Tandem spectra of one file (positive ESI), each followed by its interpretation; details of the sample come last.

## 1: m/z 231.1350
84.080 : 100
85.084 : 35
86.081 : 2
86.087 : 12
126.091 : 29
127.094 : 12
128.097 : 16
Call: [M+H]+ of C10H18N2O4, probably N,N'-Diacetyl-lysine, CC(=O)NCCCCC(NC(C)=O)C(=O)O. It comes off at 1.7 min.
Structure candidates for C10H18N2O4 [M+H]+, most likely first: N,N'-Diacetyl-lysine, CC(=O)NCCCCC(NC(C)=O)C(=O)O 0.75; other 0.25
Peak formulas, by exact mass: 126.091: C7H12NO+; 84.080: C5H10N+

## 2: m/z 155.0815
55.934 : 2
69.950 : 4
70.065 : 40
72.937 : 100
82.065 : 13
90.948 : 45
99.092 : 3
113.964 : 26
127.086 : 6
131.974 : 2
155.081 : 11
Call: Ion formula probably C7H11N2O2+. Some main peaks are unassigned, so the spectrum may be mixed. It comes off at 1.8 min.

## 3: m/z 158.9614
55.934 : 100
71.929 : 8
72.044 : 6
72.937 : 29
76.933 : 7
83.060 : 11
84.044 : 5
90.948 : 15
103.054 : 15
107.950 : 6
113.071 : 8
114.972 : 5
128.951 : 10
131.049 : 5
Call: Likely inorganic or metal-containing ion. It comes off at 1.8 min.

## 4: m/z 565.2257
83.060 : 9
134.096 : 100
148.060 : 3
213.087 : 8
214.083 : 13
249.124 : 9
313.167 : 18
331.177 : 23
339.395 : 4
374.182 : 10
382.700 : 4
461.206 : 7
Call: By mass alone: 134.096 C9H12N+, 83.060 C4H7N2+. Ranked ion formulas (unconfirmed): C24H33N6O10+, score 0.09. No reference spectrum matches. It comes off at 1.8 min.

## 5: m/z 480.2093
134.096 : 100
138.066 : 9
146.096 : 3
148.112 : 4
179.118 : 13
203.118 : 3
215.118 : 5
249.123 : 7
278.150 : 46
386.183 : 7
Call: Ranked ion formulas (unconfirmed): C21H30N5O8+, score 0.54. If right, neutral C21H29N5O8, [M+H]+. Under C21H30N5O8+: fragments: 386.183 C19H24N5O4+, 278.150 C14H20N3O3+, 249.123 C13H17N2O3+, 215.118 C13H15N2O+, 179.118 C10H15N2O+, 138.066 C6H8N3O+, 134.096 C9H12N+. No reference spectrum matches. It comes off at 1.8 min.

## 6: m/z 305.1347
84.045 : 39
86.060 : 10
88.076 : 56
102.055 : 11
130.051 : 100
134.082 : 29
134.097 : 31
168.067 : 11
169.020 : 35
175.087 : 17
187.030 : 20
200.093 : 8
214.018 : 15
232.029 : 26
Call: Ion C12H21N2O7+, likely [M+H]+ of C12H20N2O7; structure open. Likely class: Carboxylic acids and derivatives. This scan alone may not settle the call. It comes off at 1.9 min.
Structure candidates for C12H20N2O7 [M+H]+, most likely first: CC(C)C(NC(=O)CCC(NCC(=O)O)C(=O)O)C(=O)O (in silico) 0.08; CC(C)C(NC(=O)CNC(CCC(=O)O)C(=O)O)C(=O)O 0.03; other 0.89
Peak formulas, by exact mass: 175.087: C10H11N2O+; 134.097: C9H12N+; 134.082: C5H12NO3+; 130.051: C5H8NO3+; 102.055: C4H8NO2+; 88.076: C4H10NO+; 86.060: C4H8NO+; 84.045: C4H6NO+

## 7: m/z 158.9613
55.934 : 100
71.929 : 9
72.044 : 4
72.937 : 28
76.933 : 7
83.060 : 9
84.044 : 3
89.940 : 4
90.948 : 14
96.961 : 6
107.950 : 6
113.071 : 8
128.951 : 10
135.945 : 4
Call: Likely inorganic or metal-containing ion. It comes off at 2.0 min.

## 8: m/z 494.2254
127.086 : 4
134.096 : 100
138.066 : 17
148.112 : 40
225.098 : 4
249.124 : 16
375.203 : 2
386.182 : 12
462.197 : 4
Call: Ion formula probably C22H32N5O8+. This scan alone may not settle the call. It comes off at 2.0 min.
Structure candidates for C22H31N5O8 [M+H]+, most likely first: NC(=O)CCC(N)C(=O)NC(Cc1ccc(O)cc1)C(=O)N1CCCC1C(=O)NC(CO)C(=O)O (in silico) 0.14; other 0.86
Peak formulas, by exact mass: 386.182: C19H24N5O4+; 249.124: C13H17N2O3+; 225.098: C9H13N4O3+; 148.112: C10H14N+; 138.066: C6H8N3O+; 134.096: C9H12N+; 127.086: C6H11N2O+

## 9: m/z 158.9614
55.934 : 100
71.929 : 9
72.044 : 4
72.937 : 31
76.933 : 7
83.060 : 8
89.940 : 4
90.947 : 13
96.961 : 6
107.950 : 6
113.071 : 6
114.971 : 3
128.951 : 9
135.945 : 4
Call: Likely inorganic or metal-containing ion. It comes off at 2.0 min.

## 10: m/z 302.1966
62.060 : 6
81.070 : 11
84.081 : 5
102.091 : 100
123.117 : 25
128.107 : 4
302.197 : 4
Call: [M+H]+ of C15H27NO5; best candidate, uncertain: CC1(C)CC(OC(=O)CCC(=O)O)CC(C)(C)N1CCO. It comes off at 2.1 min.
Structure candidates for C15H27NO5 [M+H]+, most likely first: CC1(C)CC(OC(=O)CCC(=O)O)CC(C)(C)N1CCO 0.65; CC1(C)CC(O)CC(C)(C)N1CCOC(=O)CCC(=O)O 0.05; CCON1C(C)(C)CC(OC(=O)CCC(=O)O)CC1(C)C 0.04; CC(O)N1C(C)(C)CC(OC(=O)CCC(=O)O)CC1(C)C 0.03; other 0.23
Peak formulas, by exact mass: 302.197: C15H28NO5+ precursor; 128.107: C7H14NO+; 123.117: C9H15+; 102.091: C5H12NO+; 84.081: C5H10N+; 81.070: C6H9+; 62.060: C2H8NO+

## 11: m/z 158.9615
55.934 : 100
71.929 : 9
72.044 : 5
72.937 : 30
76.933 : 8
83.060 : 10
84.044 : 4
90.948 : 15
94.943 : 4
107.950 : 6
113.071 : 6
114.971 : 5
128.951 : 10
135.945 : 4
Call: Likely inorganic or metal-containing ion. It comes off at 2.1 min.

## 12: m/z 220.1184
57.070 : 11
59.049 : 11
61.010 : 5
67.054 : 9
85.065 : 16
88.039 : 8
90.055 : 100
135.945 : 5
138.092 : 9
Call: Ion C9H18NO5+, likely [M+H]+ of C9H17NO5; structure open. This scan alone may not settle the call. It comes off at 2.1 min.
Structure candidates for C9H17NO5 [M+H]+, most likely first: 2-[(2,4-dihydroxy-3,3-dimethylbutanoyl)amino]propanoic acid, CC(NC(=O)C(O)C(C)(C)CO)C(=O)O 0.26; pantothenic acid, CC(C)(CO)C(O)C(=O)NCCC(=O)O 0.23; other 0.51
Peak formulas, by exact mass: 138.092: C8H12NO+; 90.055: C3H8NO2+; 88.039: C3H6NO2+; 85.065: C5H9O+; 67.054: C5H7+; 59.049: C3H7O+; 57.070: C4H9+

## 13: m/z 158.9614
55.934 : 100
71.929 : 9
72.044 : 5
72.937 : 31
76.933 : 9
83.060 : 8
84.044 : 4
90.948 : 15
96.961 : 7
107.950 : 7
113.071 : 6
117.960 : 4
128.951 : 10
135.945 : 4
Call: Likely inorganic or metal-containing ion. It comes off at 2.2 min.

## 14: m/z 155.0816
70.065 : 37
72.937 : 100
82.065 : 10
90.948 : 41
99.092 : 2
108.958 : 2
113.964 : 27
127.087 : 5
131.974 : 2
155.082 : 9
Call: Ion formula probably C7H11N2O2+. Some main peaks are unassigned, so the spectrum may be mixed. It comes off at 2.2 min.

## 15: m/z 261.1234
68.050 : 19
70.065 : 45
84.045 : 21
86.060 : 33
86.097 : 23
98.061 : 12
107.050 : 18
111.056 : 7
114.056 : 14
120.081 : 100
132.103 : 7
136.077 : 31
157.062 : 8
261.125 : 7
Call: Likely cyclo(tyrosyl-prolyl), O=C1NC(Cc2ccc(O)cc2)C(=O)N2CCCC12 or a close isomer (C14H16N2O3, [M+H]+). Likely class: Carboxylic acids and derivatives. It comes off at 2.2 min.
Structure candidates for C14H16N2O3 [M+H]+, most likely first: cyclo(Phe-4-Hyp), O=C1C(Cc2ccccc2)N=C(O)C2CC(O)CN12 0.28; cyclo(tyrosyl-prolyl), O=C1NC(Cc2ccc(O)cc2)C(=O)N2CCCC12 0.25; cyclo(-L-Phe-D-6-Hyp), O=C1C(Cc2ccccc2)N=C(O)C2(O)CCCN12 0.12; other 0.35
Peak formulas, by exact mass: 261.125: C14H17N2O3+ precursor; 120.081: C8H10N+; 114.056: C5H8NO2+; 111.056: C5H7N2O+; 107.050: C7H7O+; 98.061: C5H8NO+; 86.097: C5H12N+; 86.060: C4H8NO+; 84.045: C4H6NO+; 70.065: C4H8N+; 68.050: C4H6N+

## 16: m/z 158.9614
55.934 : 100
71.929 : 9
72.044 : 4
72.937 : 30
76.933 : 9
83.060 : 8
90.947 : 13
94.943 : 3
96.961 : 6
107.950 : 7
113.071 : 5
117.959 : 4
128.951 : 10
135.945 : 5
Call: Likely inorganic or metal-containing ion. It comes off at 2.3 min.

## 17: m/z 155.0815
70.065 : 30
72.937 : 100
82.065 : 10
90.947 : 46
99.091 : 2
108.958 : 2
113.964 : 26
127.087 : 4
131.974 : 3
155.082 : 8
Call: Ion formula probably C7H11N2O2+. Some main peaks are unassigned, so the spectrum may be mixed. It comes off at 2.3 min.

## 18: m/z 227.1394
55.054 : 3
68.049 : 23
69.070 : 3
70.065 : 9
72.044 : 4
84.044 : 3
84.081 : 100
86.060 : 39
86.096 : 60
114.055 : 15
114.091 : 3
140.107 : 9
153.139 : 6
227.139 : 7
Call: Ion C11H19N2O3+, likely [M+H]+ of C11H18N2O3; structure open. It comes off at 2.3 min.
Structure candidates for C11H18N2O3 [M+H]+, most likely first: CC(C)CC1NC(=O)C2C(O)CCN2C1=O 0.34; cyclo(L-Leu-L-4-Hyp), CC(C)CC1NC(=O)C2CC(O)CN2C1=O 0.10; CC(C)CC1N=C(O)C2CCC(O)N2C1=O 0.04; CCC(C)C1NC(=O)C2C(O)CCN2C1=O 0.04; other 0.48
Peak formulas, by exact mass: 227.139: C11H19N2O3+ precursor; 153.139: C9H17N2+; 140.107: C8H14NO+; 114.055: C5H8NO2+; 86.096: C5H12N+; 86.060: C4H8NO+; 84.081: C5H10N+; 70.065: C4H8N+; 68.049: C4H6N+

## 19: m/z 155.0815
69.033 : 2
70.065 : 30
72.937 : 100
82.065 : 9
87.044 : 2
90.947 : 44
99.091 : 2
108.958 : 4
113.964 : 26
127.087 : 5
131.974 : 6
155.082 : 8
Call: Ion formula probably C7H11N2O2+. Some main peaks are unassigned, so the spectrum may be mixed. It comes off at 2.3 min.

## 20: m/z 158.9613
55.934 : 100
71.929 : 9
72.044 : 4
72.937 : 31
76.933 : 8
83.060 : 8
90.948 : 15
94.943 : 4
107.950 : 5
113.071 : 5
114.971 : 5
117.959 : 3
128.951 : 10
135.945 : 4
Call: Likely inorganic or metal-containing ion. It comes off at 2.3 min.

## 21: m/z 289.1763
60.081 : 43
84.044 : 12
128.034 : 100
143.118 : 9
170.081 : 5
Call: Ion formula probably C13H25N2O5+. It comes off at 2.4 min.
Peak formulas, by exact mass: 170.081: C8H12NO3+; 143.118: C7H15N2O+; 128.034: C5H6NO3+; 84.044: C4H6NO+; 60.081: C3H10N+

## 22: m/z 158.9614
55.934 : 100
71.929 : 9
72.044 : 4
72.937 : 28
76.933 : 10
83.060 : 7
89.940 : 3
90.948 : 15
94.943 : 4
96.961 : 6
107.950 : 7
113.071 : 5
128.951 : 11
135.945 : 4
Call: Likely inorganic or metal-containing ion. It comes off at 2.4 min.

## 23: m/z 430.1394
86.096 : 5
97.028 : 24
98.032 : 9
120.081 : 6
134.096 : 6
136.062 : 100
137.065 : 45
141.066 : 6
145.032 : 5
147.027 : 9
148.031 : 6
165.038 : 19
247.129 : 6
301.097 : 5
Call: Ion C16H24N5O7S+, likely [M+H]+ of C16H23N5O7S; structure open. This scan alone may not settle the call. It comes off at 2.4 min.
Structure candidates for C16H23N5O7S [M+H]+, most likely first: CSCC1OC(n2cnc3c(NC4OC(CO)C(O)C4O)ncnc32)C(O)C1O (in silico) 0.16; other 0.84
Peak formulas, by exact mass: 301.097: C11H17N4O4S+; 247.129: C10H19N2O5+; 147.027: C9H7S+; 145.032: C6H9O2S+; 141.066: C6H9N2O2+; 136.062: C5H6N5+; 134.096: C9H12N+; 120.081: C8H10N+; 97.028: C5H5O2+; 86.096: C5H12N+

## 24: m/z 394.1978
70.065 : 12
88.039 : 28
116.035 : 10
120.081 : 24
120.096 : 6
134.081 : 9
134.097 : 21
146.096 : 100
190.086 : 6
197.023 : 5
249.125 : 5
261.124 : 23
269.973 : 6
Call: Ion formula probably C19H28N3O6+. It comes off at 2.5 min.
Peak formulas, by exact mass: 261.124: C14H17N2O3+; 190.086: C11H12NO2+; 146.096: C10H12N+; 134.097: C9H12N+; 134.081: C5H12NO3+; 120.081: C8H10N+; 116.035: C4H6NO3+; 88.039: C3H6NO2+; 70.065: C4H8N+

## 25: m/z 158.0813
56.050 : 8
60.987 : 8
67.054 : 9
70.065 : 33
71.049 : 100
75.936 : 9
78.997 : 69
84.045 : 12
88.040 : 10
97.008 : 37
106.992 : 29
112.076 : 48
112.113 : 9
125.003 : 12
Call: The ion is C7H12NO3+. This scan alone may not settle the call. It comes off at 2.5 min.
Peak formulas, by exact mass: 112.076: C6H10NO+; 88.040: C3H6NO2+; 84.045: C4H6NO+; 71.049: C4H7O+; 70.065: C4H8N+; 67.054: C5H7+; 56.050: C3H6N+

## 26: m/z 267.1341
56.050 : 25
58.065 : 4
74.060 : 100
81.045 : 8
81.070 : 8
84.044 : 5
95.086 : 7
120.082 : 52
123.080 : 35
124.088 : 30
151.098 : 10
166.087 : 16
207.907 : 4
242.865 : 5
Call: Likely H-Thr-Phe-OH, CC(O)C(N)C(=O)NC(Cc1ccccc1)C(=O)O or a close isomer (C13H18N2O4, [M+H]+). Likely class: Carboxylic acids and derivatives. It comes off at 2.5 min.
Structure candidates for C13H18N2O4 [M+H]+, most likely first: H-Thr-Phe-OH, CC(O)C(N)C(=O)NC(Cc1ccccc1)C(=O)O 0.75; other 0.25
Peak formulas, by exact mass: 123.080: C8H11O+; 120.082: C8H10N+; 95.086: C7H11+; 84.044: C4H6NO+; 81.070: C6H9+; 81.045: C4H5N2+; 74.060: C3H8NO+; 58.065: C3H8N+; 56.050: C3H6N+

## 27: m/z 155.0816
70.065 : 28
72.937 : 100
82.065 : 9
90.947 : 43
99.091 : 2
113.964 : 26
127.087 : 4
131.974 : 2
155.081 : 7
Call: Ion formula probably C7H11N2O2+. Some main peaks are unassigned, so the spectrum may be mixed. It comes off at 2.6 min.

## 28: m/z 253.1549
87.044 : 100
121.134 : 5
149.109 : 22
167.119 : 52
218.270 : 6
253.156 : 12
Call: Ion formula probably C13H21N2O3+. It comes off at 2.7 min.
Structure candidates for C13H20N2O3 [M+H]+, most likely first: NC1=CC(=NCCCC(=O)O)C2(CCCCC2)O1 0.14; other 0.86
Peak formulas, by exact mass: 253.156: C13H21N2O3+ precursor; 87.044: C4H7O2+

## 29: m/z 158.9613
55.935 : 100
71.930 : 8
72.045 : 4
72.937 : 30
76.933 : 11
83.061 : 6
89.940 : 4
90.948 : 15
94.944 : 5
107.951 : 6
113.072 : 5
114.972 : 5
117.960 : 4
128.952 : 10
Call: Likely inorganic or metal-containing ion. It comes off at 2.7 min.

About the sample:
Species: Amycolatopsis japonicum
Mass spectrometer: Orbitrap ID-X
Preparation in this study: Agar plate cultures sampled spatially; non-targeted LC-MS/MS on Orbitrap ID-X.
Genotype: EDDS gene deletion mutant
Setting: agar plate
Study: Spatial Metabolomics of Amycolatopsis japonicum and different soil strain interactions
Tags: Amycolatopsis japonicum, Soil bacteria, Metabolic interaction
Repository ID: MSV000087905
